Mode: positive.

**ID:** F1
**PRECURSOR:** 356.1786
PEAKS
129.101,100% "C6H13N2O+"
251.120,76%
106.048,71% "C3H8NO3+"
104.050,62% "C7H6N+"
352.727,61%
101.069,56% "C4H9N2O+"
212.139,52%
223.118,52%
242.150,49%
244.165,44% "C11H22N3O3+"
279.116,40% "C13H20NaO5+ loss of CH7N3O"
217.081,38%
148.058,37% "C5H10NO4+"
245.130,36%
Call: Ion formula probably C14H27N3NaO6+. The call may need more than this one scan. (p = 0.55). Retention time: 224 s.

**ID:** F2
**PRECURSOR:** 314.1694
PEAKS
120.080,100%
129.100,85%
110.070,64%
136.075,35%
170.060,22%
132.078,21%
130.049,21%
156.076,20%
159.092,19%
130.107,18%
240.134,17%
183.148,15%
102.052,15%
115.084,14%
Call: Fragments with one fitting formula: 115.084 C5H11N2O+, 102.052 C4H8NO2+. Formula candidates: C14H24N3O5+ (95% of fragment height). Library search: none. Retention time: 224 s.

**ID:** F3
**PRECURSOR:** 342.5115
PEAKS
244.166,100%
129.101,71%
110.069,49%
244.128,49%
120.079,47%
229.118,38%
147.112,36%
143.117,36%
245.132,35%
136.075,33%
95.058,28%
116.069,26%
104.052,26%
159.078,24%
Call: Fragments with one fitting formula: 116.069 C5H10NO2+. No confident formula. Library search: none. Retention time: 226 s.

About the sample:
The study covers: Xenorhabdus, Photorhabdus
Mass spectrometer: impact
Preparation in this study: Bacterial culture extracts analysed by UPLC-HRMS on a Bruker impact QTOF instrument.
Data set: Xenorhabdus Photorhabdus GoetheUni
Accession: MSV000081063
